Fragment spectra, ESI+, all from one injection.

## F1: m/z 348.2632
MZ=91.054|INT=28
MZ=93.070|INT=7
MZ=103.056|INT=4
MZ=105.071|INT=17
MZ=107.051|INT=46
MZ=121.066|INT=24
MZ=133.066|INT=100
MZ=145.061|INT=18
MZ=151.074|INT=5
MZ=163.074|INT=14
Tentative composition C20H39KNO+. Another ion of the same compound would help confirm this. Elutes at 9.3 min.

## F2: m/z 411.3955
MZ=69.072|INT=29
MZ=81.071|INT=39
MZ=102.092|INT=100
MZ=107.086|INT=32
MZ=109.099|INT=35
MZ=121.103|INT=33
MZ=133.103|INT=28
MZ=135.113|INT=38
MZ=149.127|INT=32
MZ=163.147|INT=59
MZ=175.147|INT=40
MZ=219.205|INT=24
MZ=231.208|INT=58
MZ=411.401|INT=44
Ion formula C25H51N2O2+; adduct and structure open. This scan alone may not settle the call. Elutes at 9.4 min.
Fragment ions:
  231.208 C12H27N2O2+
  219.205 C11H27N2O2+
  175.147 C13H19+
  163.147 C12H19+
  149.127 C6H17N2O2+
  135.113 C5H15N2O2+
  133.103 C10H13+
  107.086 C8H11+
  102.092 C5H12NO+
  81.071 C6H9+

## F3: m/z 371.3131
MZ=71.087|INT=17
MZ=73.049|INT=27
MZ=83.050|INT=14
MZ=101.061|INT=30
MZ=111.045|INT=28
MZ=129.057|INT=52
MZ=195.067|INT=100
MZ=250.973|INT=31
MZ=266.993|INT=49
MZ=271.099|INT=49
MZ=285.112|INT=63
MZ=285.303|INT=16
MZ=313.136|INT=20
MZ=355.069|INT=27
Small ions: 101.061 C5H9O2+, 71.087 C5H11+. Elutes at 9.4 min.

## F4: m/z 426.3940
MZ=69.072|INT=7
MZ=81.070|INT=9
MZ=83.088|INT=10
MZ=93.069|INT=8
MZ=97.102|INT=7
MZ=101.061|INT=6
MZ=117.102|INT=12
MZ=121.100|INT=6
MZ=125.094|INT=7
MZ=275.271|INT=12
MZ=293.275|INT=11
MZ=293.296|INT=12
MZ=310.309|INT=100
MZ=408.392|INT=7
Ion C26H52NO3+, likely [M+H]+ of C26H51NO3; structure open. Elutes at 9.4 min.
Fragment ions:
  310.309 C20H40NO+
  121.100 C9H13+
  101.061 C5H9O2+
  97.102 C7H13+
  93.069 C7H9+
  81.070 C6H9+
  69.072 C5H9+

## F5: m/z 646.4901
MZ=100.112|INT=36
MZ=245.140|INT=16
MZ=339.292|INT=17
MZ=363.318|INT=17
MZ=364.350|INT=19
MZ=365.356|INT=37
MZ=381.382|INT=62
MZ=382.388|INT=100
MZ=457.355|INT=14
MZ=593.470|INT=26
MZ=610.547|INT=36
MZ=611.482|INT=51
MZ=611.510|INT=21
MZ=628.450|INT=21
Small ions: 100.112 C6H14N+. Elutes at 9.3 min.

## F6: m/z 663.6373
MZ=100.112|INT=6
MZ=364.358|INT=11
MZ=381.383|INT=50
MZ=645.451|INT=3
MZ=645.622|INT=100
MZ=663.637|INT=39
Ion C42H83N2O3+, likely [M+H]+ of C42H82N2O3; structure open. Elutes at 9.2 min.

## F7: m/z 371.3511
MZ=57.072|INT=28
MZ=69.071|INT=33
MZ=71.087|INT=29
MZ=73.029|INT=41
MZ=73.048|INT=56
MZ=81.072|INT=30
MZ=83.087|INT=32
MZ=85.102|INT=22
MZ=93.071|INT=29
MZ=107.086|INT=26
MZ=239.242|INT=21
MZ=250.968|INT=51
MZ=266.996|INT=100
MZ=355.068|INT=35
Small ions: 107.086 C8H11+, 93.071 C7H9+, 85.102 C6H13+, 83.087 C6H11+, 73.029 C3H5O2+, 71.087 C5H11+, 69.071 C5H9+. Elutes at 9.3 min.

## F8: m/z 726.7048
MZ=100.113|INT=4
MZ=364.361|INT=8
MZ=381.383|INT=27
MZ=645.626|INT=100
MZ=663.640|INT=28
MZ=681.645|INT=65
Neutral losses: C2H7N to 681.645. Formula candidates: C45H92NO5+ (62% of fragment height). Elutes at 9.2 min.

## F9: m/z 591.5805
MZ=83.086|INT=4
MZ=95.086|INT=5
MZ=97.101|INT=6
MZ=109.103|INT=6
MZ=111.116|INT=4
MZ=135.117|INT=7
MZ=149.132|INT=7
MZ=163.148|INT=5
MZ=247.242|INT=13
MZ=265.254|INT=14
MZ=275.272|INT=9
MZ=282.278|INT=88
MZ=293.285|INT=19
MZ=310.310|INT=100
Tentative composition C38H75N2O2+. Elutes at 9.4 min.
Fragment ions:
  310.310 C20H40NO+
  293.285 C20H37O+
  282.278 C18H36NO+
  265.254 C18H33O+
  247.242 C18H31+
  163.148 C12H19+
  149.132 C11H17+
  135.117 C10H15+
  97.101 C7H13+
  95.086 C7H11+
  83.086 C6H11+

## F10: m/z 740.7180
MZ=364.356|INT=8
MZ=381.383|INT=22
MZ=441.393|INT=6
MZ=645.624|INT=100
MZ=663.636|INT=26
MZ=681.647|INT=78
Neutral losses: C3H9N to 681.647. Formula candidates: C46H94NO5+ (77% of fragment height). Elutes at 9.2 min.

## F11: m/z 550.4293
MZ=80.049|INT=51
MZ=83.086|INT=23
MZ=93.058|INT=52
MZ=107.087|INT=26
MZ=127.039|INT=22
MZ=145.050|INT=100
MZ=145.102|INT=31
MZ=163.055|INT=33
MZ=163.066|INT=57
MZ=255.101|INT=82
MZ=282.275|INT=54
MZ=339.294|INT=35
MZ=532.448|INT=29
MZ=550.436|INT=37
Small ions: 145.102 C11H13+, 107.087 C8H11+, 83.086 C6H11+. Elutes at 9.3 min.

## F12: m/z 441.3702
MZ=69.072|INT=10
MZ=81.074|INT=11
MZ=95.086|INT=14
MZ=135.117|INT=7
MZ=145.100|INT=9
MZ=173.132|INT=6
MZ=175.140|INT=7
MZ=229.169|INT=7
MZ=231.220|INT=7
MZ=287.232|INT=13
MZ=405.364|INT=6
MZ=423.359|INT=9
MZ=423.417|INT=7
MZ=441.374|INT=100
Tentative composition C30H49O2+. Elutes at 9.4 min.

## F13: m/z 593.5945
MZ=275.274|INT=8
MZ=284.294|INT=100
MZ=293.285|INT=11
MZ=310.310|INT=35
Tentative composition C38H77N2O2+. Elutes at 9.3 min.
Fragment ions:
  310.310 C20H40NO+
  293.285 C20H37O+
  284.294 C18H38NO+
  275.274 C20H35+

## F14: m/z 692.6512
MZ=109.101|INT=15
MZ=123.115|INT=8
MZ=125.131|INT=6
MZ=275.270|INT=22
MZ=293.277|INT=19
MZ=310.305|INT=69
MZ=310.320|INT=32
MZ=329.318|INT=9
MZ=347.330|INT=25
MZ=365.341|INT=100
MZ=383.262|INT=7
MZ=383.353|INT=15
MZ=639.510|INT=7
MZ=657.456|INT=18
No annotation. Elutes at 9.4 min.

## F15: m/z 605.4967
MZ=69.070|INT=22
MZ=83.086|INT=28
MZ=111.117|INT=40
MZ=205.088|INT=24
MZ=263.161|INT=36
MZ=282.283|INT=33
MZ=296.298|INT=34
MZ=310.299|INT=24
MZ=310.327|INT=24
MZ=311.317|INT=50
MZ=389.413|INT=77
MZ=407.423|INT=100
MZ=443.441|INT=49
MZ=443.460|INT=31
Tentatively CC(O)CCCCCCCCCCCCCCCCCCCCCCCC(O)CCOC1OC(CO)C(O)C(O)C1O or a related isomer (C34H68O8, [M+H]+). Elutes at 9.4 min.

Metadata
Source given for the study: unidentified soil organisms
Mass spectrometer: TripleTOF 5600
Material: soil
Method: positive mode, TripleTOF 5600
Project: Nitrogen deposition soil samples
MassIVE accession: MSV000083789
